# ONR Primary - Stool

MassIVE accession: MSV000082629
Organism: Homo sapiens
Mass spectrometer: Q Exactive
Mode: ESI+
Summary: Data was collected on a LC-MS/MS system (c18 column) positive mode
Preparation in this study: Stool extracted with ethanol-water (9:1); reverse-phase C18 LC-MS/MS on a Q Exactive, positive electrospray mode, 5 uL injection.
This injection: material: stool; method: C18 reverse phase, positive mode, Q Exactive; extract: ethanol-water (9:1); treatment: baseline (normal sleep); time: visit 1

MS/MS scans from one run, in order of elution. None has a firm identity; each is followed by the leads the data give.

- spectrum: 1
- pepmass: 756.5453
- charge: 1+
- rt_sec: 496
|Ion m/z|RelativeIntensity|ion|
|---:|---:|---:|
|57.0703|62|C4H9+|
|71.0858|43|C5H11+|
|89.0597|33||
|133.0858|19||
|143.1066|297|C8H15O2+|
|171.1378|981|C10H19O2+|
|172.1412|43||
|199.1690|999|C12H23O2+|
|200.1725|50||
|227.2004|274|C14H27O2+|
-> Tentatively CCCCCCCCCC(=O)OCCOCCOCCOCCOCCOCCOCCOCCOCCOCCOC(=O)CCCCCCC (C38H74O13, [M+NH4]+). (p = 0.53).
Candidates for C38H74O13 [M+NH4]+, with the chance of each: CCCCCCCCCC(=O)OCCOCCOCCOCCOCCOCCOCCOCCOCCOCCOC(=O)CCCCCCC (0.53); CCCCCCCCCCCC(=O)OCCOCCOCCOCCOCCOCCOCCOCCOCCOCCOC(=O)CCCCC (0.09); CCCCCCCCCC(=O)OCCOCCOCCOCCOCCOCCOCCOCCOCCOCCOC(=O)C(CC)CCCC (0.09); not listed (0.29)

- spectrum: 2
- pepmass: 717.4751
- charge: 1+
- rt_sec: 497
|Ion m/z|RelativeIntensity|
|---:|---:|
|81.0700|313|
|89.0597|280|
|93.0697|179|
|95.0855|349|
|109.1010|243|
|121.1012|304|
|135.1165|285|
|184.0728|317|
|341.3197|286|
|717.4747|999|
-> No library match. Formula: undetermined. By mass alone: 135.1165 C10H15+, 121.1012 C9H13+, 109.1010 C8H13+, 95.0855 C7H11+, 93.0697 C7H9+, 89.0597 C4H9O2+, 81.0700 C6H9+. Often a marker: 89.0597 (polyethylene glycol unit); isomers are possible.

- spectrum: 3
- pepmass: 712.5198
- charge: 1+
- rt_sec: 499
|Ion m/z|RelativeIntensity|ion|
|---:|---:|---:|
|57.0703|50|C4H9+|
|71.0857|33||
|89.0596|39||
|143.1065|206|C8H15O2+|
|171.1377|999|C10H19O2+|
|172.1410|41||
|199.1689|970|C12H23O2+|
|200.1724|43||
|227.2003|190|C14H27O2+|
|297.2784|19||
-> Tentatively CCCCCCCCCC(=O)OCCOCCOCCOCCOCCOCCOCCOCCOCCOC(=O)CCCCCCC (C36H70O12, [M+NH4]+). (p = 0.67).
Candidates for C36H70O12 [M+NH4]+, with the chance of each: CCCCCCCCCC(=O)OCCOCCOCCOCCOCCOCCOCCOCCOCCOC(=O)CCCCCCC (0.67); CCCCCCCCCC(=O)OCCOCCOCCOCCOCCOCCOCCOCCOCCOC(=O)C(CC)CCCC (0.14); CCCCCCCCCCCC(=O)OCCOCCOCCOCCOCCOCCOCCOCCOCCOC(=O)CCCCC (0.03); not listed (0.16)

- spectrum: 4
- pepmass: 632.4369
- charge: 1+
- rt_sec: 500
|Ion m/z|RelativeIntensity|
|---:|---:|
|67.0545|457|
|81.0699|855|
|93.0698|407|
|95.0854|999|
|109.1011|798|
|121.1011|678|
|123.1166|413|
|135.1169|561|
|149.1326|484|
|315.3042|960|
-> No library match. Tentative formulas, best first: C33H62NO10+ 0.32. By mass alone: 149.1326 C11H17+, 135.1169 C10H15+, 123.1166 C9H15+, 121.1011 C9H13+, 109.1011 C8H13+, 95.0854 C7H11+, 93.0698 C7H9+, 81.0699 C6H9+, 67.0545 C5H7+.

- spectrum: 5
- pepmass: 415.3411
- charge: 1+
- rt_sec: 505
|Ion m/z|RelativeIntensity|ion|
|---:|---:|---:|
|67.0545|59|C5H7+|
|69.0701|106|C5H9+|
|81.0700|70|C6H9+|
|83.0855|83|C6H11+|
|89.0596|189||
|95.0854|101|C7H11+|
|97.1012|64|C7H13+|
|121.1010|60|C9H13+|
|309.2780|999|C20H37O2+ loss of C4H10O3|
|310.2808|103||
-> [M+H]+ of C24H46O5; a weak lead is 2-[2-(2-hydroxyethoxy)ethoxy]ethyl (Z)-octadec-9-enoate, CCCCCCCCC=CCCCCCCCC(=O)OCCOCCOCCO or something close to it. (p = 0.57).
Candidates for C24H46O5 [M+H]+, with the chance of each: 2-[2-(2-hydroxyethoxy)ethoxy]ethyl (Z)-octadec-9-enoate, CCCCCCCCC=CCCCCCCCC(=O)OCCOCCOCCO (0.57); not listed (0.43)

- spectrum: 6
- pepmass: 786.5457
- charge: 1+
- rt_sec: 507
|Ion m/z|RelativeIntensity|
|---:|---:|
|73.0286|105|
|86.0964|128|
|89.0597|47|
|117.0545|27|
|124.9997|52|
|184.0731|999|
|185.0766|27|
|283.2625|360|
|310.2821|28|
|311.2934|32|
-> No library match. Formula: undetermined. By mass alone: 86.0964 C5H12N+, 73.0286 C3H5O2+.

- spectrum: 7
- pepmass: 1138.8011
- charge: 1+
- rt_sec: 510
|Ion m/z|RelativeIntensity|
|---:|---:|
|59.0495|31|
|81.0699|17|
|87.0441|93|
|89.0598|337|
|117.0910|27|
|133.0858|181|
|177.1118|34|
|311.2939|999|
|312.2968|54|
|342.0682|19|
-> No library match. Formula: undetermined. By mass alone: 89.0598 C4H9O2+, 87.0441 C4H7O2+. Often a marker: 89.0598 (polyethylene glycol unit); isomers are possible.

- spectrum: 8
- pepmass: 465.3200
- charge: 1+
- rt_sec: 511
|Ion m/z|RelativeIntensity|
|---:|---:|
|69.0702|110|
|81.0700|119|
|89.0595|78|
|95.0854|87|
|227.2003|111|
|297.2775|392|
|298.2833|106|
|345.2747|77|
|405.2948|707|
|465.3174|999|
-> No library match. Formula: undetermined. By mass alone: 95.0854 C7H11+, 89.0595 C4H9O2+, 81.0700 C6H9+, 69.0702 C5H9+.

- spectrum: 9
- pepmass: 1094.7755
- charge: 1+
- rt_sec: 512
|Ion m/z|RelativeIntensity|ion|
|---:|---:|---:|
|87.0441|68|C4H7O2+|
|89.0597|313|C4H9O2+|
|95.0856|14||
|117.0909|15||
|131.0702|25||
|133.0858|140||
|171.1379|15||
|177.1123|31||
|311.2937|999|C20H39O2+|
|312.2970|73||
-> Likely formula C54H108O20 ([M+NH4]+, ion C54H112NO20+). (p = 0.80).
Candidates for C54H108O20 [M+NH4]+, with the chance of each: CCCCCCCCCCCCCCCCCC(=O)OCCOCCOCCOCCOCCOCCOCCOCCOCCOCCOCCOCCOCCOCCOCCOCCOCCOCCO (in silico) (0.22); not listed (0.78)

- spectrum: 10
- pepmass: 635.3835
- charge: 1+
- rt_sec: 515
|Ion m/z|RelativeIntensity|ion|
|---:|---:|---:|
|73.0650|24||
|87.0441|157|C4H7O2+|
|89.0597|999|C4H9O2+|
|107.0702|26||
|117.0907|15||
|131.0701|39||
|133.0858|495||
|175.0961|20||
|177.1120|96|C8H17O4+|
|447.3503|17||
-> [M+H]+ of C28H58O15; probably HO-PEG14-OH, OCCOCCOCCOCCOCCOCCOCCOCCOCCOCCOCCOCCOCCOCCO or a near isomer. (p = 0.81).
Candidates for C28H58O15 [M+H]+, with the chance of each: HO-PEG14-OH, OCCOCCOCCOCCOCCOCCOCCOCCOCCOCCOCCOCCOCCOCCO (0.42); not listed (0.58)

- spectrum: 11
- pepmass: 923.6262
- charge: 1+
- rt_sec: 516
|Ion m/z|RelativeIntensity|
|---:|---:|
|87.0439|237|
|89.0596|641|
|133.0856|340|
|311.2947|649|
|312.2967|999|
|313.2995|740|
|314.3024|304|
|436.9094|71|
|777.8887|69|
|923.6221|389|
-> Ion formula probably C46H92NaO16+.

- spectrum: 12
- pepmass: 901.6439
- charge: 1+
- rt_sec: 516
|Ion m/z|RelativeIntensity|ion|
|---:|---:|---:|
|57.0703|29||
|71.0858|24||
|85.1012|15||
|87.0440|47|C4H7O2+|
|89.0597|226|C4H9O2+|
|95.0854|17||
|133.0858|109||
|177.1121|22||
|311.2937|999|C20H39O2+|
|312.2972|85||
-> Ion formula probably C46H93O16+. (p = 0.62).
Candidates for C46H92O16 [M+H]+, with the chance of each: CCCCCCCCCCCCCCCCCC(=O)OCCOCCOCCOCCOCCOCCOCCOCCOCCOCCOCCOCCOCCOCCO (0.49); not listed (0.51)

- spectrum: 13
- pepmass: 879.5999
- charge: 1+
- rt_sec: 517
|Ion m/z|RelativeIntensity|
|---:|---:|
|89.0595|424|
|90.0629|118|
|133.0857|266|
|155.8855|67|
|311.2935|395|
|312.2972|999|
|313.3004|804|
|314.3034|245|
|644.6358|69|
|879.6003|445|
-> Ion formula probably C44H88NaO15+. Another ion of the same compound would help confirm this. Some main peaks are unassigned, so the spectrum may be mixed.

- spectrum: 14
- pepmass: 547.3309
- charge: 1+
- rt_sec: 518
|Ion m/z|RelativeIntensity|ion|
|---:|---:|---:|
|73.0650|15||
|87.0441|115|C4H7O2+|
|89.0597|999|C4H9O2+|
|90.0631|13||
|95.0854|25||
|107.0701|27||
|131.0699|29||
|133.0858|507||
|134.0889|12||
|177.1121|80|C8H17O4+|
-> [M+H]+ of C24H50O13; probably dodecaethylene glycol, OCCOCCOCCOCCOCCOCCOCCOCCOCCOCCOCCOCCO or a near isomer. Class: Organooxygen compounds. (p = 0.82).
Candidates for C24H50O13 [M+H]+, with the chance of each: dodecaethylene glycol, OCCOCCOCCOCCOCCOCCOCCOCCOCCOCCOCCOCCO (0.42); not listed (0.58)

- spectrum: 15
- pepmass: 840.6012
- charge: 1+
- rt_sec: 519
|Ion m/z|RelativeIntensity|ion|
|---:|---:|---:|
|89.0596|76|C4H9O2+|
|97.1014|38||
|184.0730|200|C9H12O4+•|
|205.7683|36||
|215.1278|471|C11H19O4+|
|283.2626|999|C18H35O2+|
|311.2943|148|C20H39O2+|
|512.2676|43||
|586.5547|37||
|602.5782|42||
-> Likely formula C43H82O14 ([M+NH4]+, ion C43H86NO14+). (p = 0.80).
Candidates for C43H82O14 [M+NH4]+, with the chance of each: CCCCCCCCCCCCCCCC(=O)OCCOCCOCCOCCOCCOCCOCCOCCOCCOC(=O)CCCCCCCC(=O)O (in silico) (0.17); not listed (0.83)

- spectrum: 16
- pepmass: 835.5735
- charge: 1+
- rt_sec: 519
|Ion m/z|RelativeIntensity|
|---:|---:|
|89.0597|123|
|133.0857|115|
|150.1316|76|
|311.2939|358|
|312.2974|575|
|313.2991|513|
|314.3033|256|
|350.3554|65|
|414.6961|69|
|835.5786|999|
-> The ion is C42H84NaO14+. Another ion of the same compound would help confirm this.

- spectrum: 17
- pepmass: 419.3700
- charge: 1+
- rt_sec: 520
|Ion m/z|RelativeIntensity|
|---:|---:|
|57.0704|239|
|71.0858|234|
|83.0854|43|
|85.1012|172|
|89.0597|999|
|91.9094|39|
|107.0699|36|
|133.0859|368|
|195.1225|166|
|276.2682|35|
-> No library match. Formula: undetermined. By mass alone: 89.0597 C4H9O2+, 85.1012 C6H13+, 71.0858 C5H11+, 57.0704 C4H9+. Often a marker: 89.0597 (polyethylene glycol unit); isomers are possible.

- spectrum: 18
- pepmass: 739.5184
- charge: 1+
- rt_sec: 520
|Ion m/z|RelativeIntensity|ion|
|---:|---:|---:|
|71.0857|38||
|83.0857|14||
|87.0441|76|C4H7O2+|
|89.0597|153|C4H9O2+|
|103.0389|105|C4H7O3+|
|133.0859|64||
|177.1119|14||
|309.2782|29||
|311.2937|999|C20H39O2+|
|312.2964|78||
-> [M+H]+ of C38H74O13; probably CCCCCCCCCCCCCCCCCC(=O)OCCOCCOCCOCCOCCOCCOCCOCCOCCOCC(=O)O or a near isomer. (p = 0.74).
Candidates for C38H74O13 [M+H]+, with the chance of each: CCCCCCCCCCCCCCCCCC(=O)OCCOCCOCCOCCOCCOCCOCCOCCOCCOCC(=O)O (0.74); not listed (0.26)

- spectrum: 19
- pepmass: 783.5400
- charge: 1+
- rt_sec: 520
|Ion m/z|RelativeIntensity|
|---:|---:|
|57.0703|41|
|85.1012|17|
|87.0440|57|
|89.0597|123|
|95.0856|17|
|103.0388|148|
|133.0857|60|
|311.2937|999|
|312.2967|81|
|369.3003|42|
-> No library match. Formula: undetermined. By mass alone: 103.0388 C4H7O3+, 89.0597 C4H9O2+, 87.0440 C4H7O2+.

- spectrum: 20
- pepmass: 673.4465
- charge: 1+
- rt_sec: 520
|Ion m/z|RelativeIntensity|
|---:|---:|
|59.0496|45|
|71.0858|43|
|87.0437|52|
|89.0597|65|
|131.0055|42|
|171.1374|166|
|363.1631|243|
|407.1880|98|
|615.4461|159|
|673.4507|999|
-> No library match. Formula: undetermined. By mass alone: 89.0597 C4H9O2+, 87.0437 C4H7O2+, 71.0858 C5H11+, 59.0496 C3H7O+. Often a marker: 89.0597 (polyethylene glycol unit); isomers are possible.

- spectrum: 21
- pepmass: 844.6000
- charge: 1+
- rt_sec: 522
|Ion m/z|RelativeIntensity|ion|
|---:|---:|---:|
|87.0440|27||
|89.0597|129|C4H9O2+|
|103.0388|127|C4H7O3+|
|133.0858|77||
|171.1376|38||
|227.2001|28||
|311.2578|33||
|311.2937|999|C20H39O2+|
|312.2975|76||
|369.3004|40||
-> [M+NH4]+ of C42H82O15; a weak lead is CCCCCCCCCCCCCCCCCC(=O)OCCOCCOCCOCCOCCOCCOCCOCCOCCOCCOCCOCC(=O)O or something close to it. (p = 0.69).
Candidates for C42H82O15 [M+NH4]+, with the chance of each: CCCCCCCCCCCCCCCCCC(=O)OCCOCCOCCOCCOCCOCCOCCOCCOCCOCCOCCOCC(=O)O (0.69); not listed (0.31)

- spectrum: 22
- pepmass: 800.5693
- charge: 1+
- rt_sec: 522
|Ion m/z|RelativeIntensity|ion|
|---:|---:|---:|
|87.0441|34||
|89.0597|128|C4H9O2+|
|103.0389|136|C4H7O3+|
|133.0858|73||
|171.1377|40|C10H19O2+|
|184.0730|125|C9H12O4+•|
|227.2008|32||
|311.2937|999|C20H39O2+|
|312.2971|117||
|369.2989|34||
-> [M+NH4]+ of C40H78O14; probably CCCCCCCCCCCCCCCCCC(=O)OCCOCCOCCOCCOCCOCCOCCOCCOCCOCCOCC(=O)O or a near isomer. (p = 0.74).
Candidates for C40H78O14 [M+NH4]+, with the chance of each: CCCCCCCCCCCCCCCCCC(=O)OCCOCCOCCOCCOCCOCCOCCOCCOCCOCCOCC(=O)O (0.74); not listed (0.26)

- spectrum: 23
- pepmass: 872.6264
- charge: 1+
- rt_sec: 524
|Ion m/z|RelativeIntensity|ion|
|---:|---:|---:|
|57.0703|81|C4H9+|
|71.0858|23||
|89.0598|28||
|143.1065|140|C8H15O2+|
|171.1378|999|C10H19O2+|
|172.1414|31||
|199.1688|39||
|227.2005|954|C14H27O2+|
|228.2036|49||
|255.2317|110|C16H31O2+|
-> [M+NH4]+ of C44H86O15; probably CCCCCCCCCCCC(=O)OCCOCCOCCOCCOCCOCCOCCOCCOCCOCCOCCOCCOC(=O)CCCCCCC or a near isomer. (p = 0.74).
Candidates for C44H86O15 [M+NH4]+, with the chance of each: CCCCCCCCCCCC(=O)OCCOCCOCCOCCOCCOCCOCCOCCOCCOCCOCCOCCOC(=O)CCCCCCC (0.74); CCCCCCCCCCCC(=O)OCCOCCOCCOCCOCCOCCOCCOCCOCCOCCOCCOCCOC(=O)C(CC)CCCC (0.03); not listed (0.23)

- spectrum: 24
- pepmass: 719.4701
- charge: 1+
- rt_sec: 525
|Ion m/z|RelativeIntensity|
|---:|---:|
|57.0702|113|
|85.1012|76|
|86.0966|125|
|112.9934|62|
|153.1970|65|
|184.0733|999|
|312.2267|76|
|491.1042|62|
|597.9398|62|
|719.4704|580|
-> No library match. Formula: undetermined. By mass alone: 86.0966 C5H12N+, 85.1012 C6H13+, 57.0702 C4H9+.

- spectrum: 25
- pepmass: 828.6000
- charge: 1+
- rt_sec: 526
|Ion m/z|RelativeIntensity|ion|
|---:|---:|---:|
|57.0703|65|C4H9+|
|71.0857|19||
|89.0597|20||
|143.1066|122|C8H15O2+|
|171.1378|999|C10H19O2+|
|172.1412|35||
|199.1691|38||
|227.2004|906|C14H27O2+|
|228.2038|50||
|255.2312|105|C16H31O2+|
-> [M+NH4]+ of C42H82O14; probably CCCCCCCCCCCC(=O)OCCOCCOCCOCCOCCOCCOCCOCCOCCOCCOCCOC(=O)CCCCCCC or a near isomer. Class: Glycerolipids. (p = 0.74).
Candidates for C42H82O14 [M+NH4]+, with the chance of each: CCCCCCCCCCCC(=O)OCCOCCOCCOCCOCCOCCOCCOCCOCCOCCOCCOC(=O)CCCCCCC (0.74); not listed (0.26)

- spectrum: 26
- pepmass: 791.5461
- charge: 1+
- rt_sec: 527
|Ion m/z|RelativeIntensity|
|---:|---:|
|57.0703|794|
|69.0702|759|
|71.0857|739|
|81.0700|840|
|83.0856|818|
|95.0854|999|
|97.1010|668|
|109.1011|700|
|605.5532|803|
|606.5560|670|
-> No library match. Formula: undetermined. By mass alone: 109.1011 C8H13+, 97.1010 C7H13+, 95.0854 C7H11+, 83.0856 C6H11+, 81.0700 C6H9+, 71.0857 C5H11+, 69.0702 C5H9+, 57.0703 C4H9+.

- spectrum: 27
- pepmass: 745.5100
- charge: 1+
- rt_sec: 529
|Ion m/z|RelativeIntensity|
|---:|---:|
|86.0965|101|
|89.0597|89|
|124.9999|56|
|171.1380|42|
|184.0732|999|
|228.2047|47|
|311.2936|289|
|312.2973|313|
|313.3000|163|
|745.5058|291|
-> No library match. Formula: undetermined. By mass alone: 89.0597 C4H9O2+, 86.0965 C5H12N+.

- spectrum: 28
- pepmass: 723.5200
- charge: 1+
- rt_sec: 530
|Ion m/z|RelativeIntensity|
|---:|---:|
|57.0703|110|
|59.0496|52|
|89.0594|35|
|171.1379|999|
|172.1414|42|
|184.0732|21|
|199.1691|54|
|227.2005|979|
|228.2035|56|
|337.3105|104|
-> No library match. Tentative formulas, best first: C45H71O7+ 0.12. By mass alone: 171.1379 C10H19O2+, 59.0496 C3H7O+, 57.0703 C4H9+.

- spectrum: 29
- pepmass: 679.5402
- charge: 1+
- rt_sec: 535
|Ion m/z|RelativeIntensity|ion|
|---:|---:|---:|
|81.0700|165|C6H9+|
|83.0857|112|C6H11+|
|95.0854|163|C7H11+|
|171.1381|217|C10H19O2+|
|227.2001|251|C14H27O2+|
|312.2894|110|C19H38NO2+|
|326.3045|171|C20H40NO2+|
|337.3092|146|C22H41O2+|
|538.5182|999|C34H68NO3+ loss of C2H8NO4P|
|539.5198|203||
-> Ion formula probably C36H76N2O7P+. This scan alone may not settle the call. (p = 0.64)

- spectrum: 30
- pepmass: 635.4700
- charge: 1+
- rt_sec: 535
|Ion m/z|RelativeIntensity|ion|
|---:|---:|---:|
|57.0703|64|C4H9+|
|81.0700|84|C6H9+|
|89.0597|198||
|171.1376|865|C10H19O2+|
|199.1696|71|C12H23O2+|
|227.2004|999|C14H27O2+|
|283.2627|63|C18H35O2+|
|311.2964|72||
|337.3094|219|C22H41O2+|
|494.4940|183||
-> Ion formula probably C34H67O10+. (p = 0.61).
Candidates for C34H66O10 [M+H]+, with the chance of each: CCCCCCCCCCCC(=O)OCCOCCOCCOCCOCCOCCOCCOC(=O)CCCCCCC (0.44); not listed (0.56)

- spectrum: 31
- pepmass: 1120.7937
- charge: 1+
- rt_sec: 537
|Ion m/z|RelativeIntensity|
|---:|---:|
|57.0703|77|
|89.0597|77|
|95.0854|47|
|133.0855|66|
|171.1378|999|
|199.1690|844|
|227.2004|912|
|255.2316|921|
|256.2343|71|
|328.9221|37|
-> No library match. Formula: undetermined. By mass alone: 171.1378 C10H19O2+, 89.0597 C4H9O2+, 57.0703 C4H9+.

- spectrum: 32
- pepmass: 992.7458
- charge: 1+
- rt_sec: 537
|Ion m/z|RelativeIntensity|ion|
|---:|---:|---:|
|57.0703|253|C4H9+|
|71.0858|192|C5H11+|
|73.0651|64|C4H9O+|
|85.1012|94|C6H13+|
|87.0440|228|C4H7O2+|
|89.0596|999|C4H9O2+|
|102.8997|51||
|133.0853|327||
|177.1120|95|C8H17O4+|
|227.9462|55||
-> [M+NH4]+ of C50H102O17; a weak lead is CCCCCCCCCCCCCCCCCCOCCOCCOCCOCCOCCOCCOCCOCCOCCOCCOCCOCCOCCOCCOCCOCCO or something close to it. (p = 0.52).
Candidates for C50H102O17 [M+NH4]+, with the chance of each: CCCCCCCCCCCCCCCCCCOCCOCCOCCOCCOCCOCCOCCOCCOCCOCCOCCOCCOCCOCCOCCOCCO (0.40); CC(C)CCCCCCCCCCCCCCCOCCOCCOCCOCCOCCOCCOCCOCCOCCOCCOCCOCCOCCOCCOCCOCCO (0.07); not listed (0.53)

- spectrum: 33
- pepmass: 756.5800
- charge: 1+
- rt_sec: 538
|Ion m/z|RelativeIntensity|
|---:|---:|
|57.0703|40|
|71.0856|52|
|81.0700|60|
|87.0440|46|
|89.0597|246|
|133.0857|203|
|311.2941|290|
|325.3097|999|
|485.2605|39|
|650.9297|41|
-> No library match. Formula: undetermined. By mass alone: 89.0597 C4H9O2+, 81.0700 C6H9+, 71.0856 C5H11+. Often a marker: 89.0597 (polyethylene glycol unit); isomers are possible.

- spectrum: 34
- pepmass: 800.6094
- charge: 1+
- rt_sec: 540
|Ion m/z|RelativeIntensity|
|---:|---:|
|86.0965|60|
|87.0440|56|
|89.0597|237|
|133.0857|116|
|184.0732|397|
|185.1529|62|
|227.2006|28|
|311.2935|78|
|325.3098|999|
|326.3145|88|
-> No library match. Formula: undetermined. By mass alone: 89.0597 C4H9O2+, 87.0440 C4H7O2+, 86.0965 C5H12N+. Often a marker: 89.0597 (polyethylene glycol unit); isomers are possible.
